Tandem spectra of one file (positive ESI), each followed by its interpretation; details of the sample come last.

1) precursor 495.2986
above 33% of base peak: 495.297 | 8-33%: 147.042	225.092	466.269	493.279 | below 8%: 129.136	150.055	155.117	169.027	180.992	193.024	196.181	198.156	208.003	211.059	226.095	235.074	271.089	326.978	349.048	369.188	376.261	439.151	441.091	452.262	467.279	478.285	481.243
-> Composition C28H39N4O4+; not identified further. This scan alone may not settle the call. It comes off at 138 s.

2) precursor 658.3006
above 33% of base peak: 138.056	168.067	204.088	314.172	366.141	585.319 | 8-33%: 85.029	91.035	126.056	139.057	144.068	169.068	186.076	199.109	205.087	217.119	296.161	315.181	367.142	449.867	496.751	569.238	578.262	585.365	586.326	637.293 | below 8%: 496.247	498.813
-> Small ions: 138.056 C7H8NO2+, 126.056 C6H8NO2+, 85.029 C4H5O2+. It comes off at 119 s.

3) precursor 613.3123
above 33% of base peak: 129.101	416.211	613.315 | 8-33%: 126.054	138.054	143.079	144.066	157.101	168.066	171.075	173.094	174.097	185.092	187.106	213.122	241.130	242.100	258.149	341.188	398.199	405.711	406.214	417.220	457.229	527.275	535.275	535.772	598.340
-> Small ions: 157.101 C12H13+, 144.066 C6H10NO3+. It comes off at 121 s.

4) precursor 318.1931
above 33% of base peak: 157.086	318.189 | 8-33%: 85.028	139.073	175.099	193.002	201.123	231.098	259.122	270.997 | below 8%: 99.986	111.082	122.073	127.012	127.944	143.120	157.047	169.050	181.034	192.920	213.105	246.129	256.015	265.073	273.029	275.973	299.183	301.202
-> Composition C15H28NO6+; not identified further. This scan alone may not settle the call. It comes off at 127 s.

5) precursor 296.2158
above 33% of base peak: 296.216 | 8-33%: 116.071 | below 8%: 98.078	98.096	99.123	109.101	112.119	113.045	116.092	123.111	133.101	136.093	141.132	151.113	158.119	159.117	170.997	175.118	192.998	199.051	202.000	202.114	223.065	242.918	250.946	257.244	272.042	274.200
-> Small ions: 109.101 C8H13+, 98.096 C6H12N+. It comes off at 140 s.

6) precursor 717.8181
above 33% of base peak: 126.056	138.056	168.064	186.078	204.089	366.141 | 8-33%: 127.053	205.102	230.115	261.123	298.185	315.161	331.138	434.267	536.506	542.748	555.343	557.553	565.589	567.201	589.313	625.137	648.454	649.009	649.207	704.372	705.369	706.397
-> Small ions: 138.056 C7H8NO2+, 126.056 C6H8NO2+. It comes off at 122 s.

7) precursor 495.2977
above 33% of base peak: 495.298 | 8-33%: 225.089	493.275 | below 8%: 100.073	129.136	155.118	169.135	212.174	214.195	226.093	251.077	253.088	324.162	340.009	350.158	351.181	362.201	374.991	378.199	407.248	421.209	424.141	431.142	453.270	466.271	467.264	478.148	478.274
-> Composition C28H39N4O4+; not identified further. This scan alone may not settle the call. It comes off at 140 s.

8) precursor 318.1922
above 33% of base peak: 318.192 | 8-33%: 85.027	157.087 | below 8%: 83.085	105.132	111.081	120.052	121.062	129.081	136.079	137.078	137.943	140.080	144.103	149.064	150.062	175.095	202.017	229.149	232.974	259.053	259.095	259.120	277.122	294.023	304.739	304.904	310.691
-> Ion formula probably C15H28NO6+. It comes off at 128 s.

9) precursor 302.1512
above 33% of base peak: 132.080 [C9H10N+]	159.093 [C10H11N2+]	170.059 [C11H8NO+]	285.123 [C16H17N2O3+]	302.152 [C16H20N3O3+ precursor] | 8-33%: 115.055 [C9H7+]	116.073	130.063	144.087	160.095	286.121 | below 8%: 114.054 [C5H8NO2+]	125.071	157.075 [C10H9N2+]	161.989	171.072	172.081	190.034	211.205	215.099	230.930	233.068	234.927	241.069	249.973	254.939	264.116	297.176
-> Likely trp-pro, NC(Cc1c[nH]c2ccccc12)C(=O)N1CCCC1C(=O)O or a close isomer (C16H19N3O3, [M+H]+). Class: Carboxylic acids and derivatives. It comes off at 140 s.
Ranked candidates for C16H19N3O3 [M+H]+: trp-pro, NC(Cc1c[nH]c2ccccc12)C(=O)N1CCCC1C(=O)O 0.89; something else 0.11

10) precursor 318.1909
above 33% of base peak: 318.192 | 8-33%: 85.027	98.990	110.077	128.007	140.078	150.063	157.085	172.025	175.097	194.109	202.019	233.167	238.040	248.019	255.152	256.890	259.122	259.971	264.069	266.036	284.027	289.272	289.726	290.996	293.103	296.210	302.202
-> Composition C15H28NO6+; not identified further. This scan alone may not settle the call. It comes off at 129 s.

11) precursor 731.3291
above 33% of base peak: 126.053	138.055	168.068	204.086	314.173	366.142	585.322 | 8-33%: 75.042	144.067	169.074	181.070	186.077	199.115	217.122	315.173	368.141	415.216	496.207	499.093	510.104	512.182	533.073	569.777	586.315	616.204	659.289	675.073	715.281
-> Formula candidates: C40H51N4O5S2+ (score 0.17, explains 97%); C39H47N4O10+ (score 0.12, explains 93%). It comes off at 116 s.

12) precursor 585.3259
above 33% of base peak: 217.118	314.170 [C14H24N3O5+] | 8-33%: 144.067	171.115	172.106	173.135	196.117	199.105 [C4H15N4O5+]	218.122	237.115 [C14H13N4+]	254.155 [C17H20NO+]	260.039	262.072	315.174	317.898	322.880	340.212 [C18H30NO5+]	356.001	400.422	423.096	426.965	444.197 [C19H30N3O9+]	458.353	486.940	487.250 [C20H35N6O8+]	499.229	507.544	585.332
-> Ion C26H45N6O9+, likely [M+H]+ of C26H44N6O9; structure open. Class: Polypeptides. This scan alone may not settle the call. It comes off at 116 s.
Ranked candidates for C26H44N6O9 [M+H]+: CC(N)C(=O)NC(C(=O)NC(C(=O)N1CCCC1C(=O)N1CCCC1C(=O)NC(C(=O)O)C(C)O)C(C)O)C(C)C (in silico) 0.12; something else 0.88

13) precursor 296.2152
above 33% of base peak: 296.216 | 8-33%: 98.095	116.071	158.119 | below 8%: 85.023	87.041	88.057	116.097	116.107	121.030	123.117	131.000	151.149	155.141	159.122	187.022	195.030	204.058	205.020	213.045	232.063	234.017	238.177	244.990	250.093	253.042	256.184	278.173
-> Small ions: 151.149 C11H19+, 123.117 C9H15+, 98.095 C6H12N+. It comes off at 137 s.

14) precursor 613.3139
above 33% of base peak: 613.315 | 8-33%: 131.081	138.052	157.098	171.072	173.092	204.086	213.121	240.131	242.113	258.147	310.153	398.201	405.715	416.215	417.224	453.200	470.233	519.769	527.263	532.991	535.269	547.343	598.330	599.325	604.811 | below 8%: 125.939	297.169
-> Neutral losses: C6H6 to 535.269. Small ions: 131.081 C5H11N2O2+. It comes off at 120 s.

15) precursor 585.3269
above 33% of base peak: 171.114 [C8H15N2O2+]	217.118	314.174	585.324 [C26H45N6O9+ precursor] | 8-33%: 85.020	143.118 [C7H15N2O+]	154.844	186.072 [C3H12N3O6+]	218.123	245.057	254.147 [C7H20N5O5+]	272.165 [C17H22NO2+]	283.145 [C17H19N2O2+]	314.134 [C13H20N3O6+]	315.166	316.175	325.196	415.224 [C23H31N2O5+]	484.017	567.315 [C26H43N6O8+] | below 8%: 203.016	231.248	310.988	315.035 [C13H7N4O6+]	350.023	379.889	380.044	507.951
-> Ion C26H45N6O9+, likely [M+H]+ of C26H44N6O9; structure open. Class: Polypeptides. This scan alone may not settle the call. It comes off at 114 s.
Ranked candidates for C26H44N6O9 [M+H]+: CC(N)C(=O)NC(C(=O)NC(C(=O)N1CCCC1C(=O)N1CCCC1C(=O)NC(C(=O)O)C(C)O)C(C)O)C(C)C (in silico) 0.12; something else 0.88

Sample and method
Organism: Homo sapiens
MS platform: impact
Study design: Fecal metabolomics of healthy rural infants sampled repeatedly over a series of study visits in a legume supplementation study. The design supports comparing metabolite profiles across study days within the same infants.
Time: day 18
Method: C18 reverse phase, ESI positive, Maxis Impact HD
Clinical group: healthy
Extract: ethanol-water (9:1)
Material: feces
Data set: Malawi Legume Study
Repository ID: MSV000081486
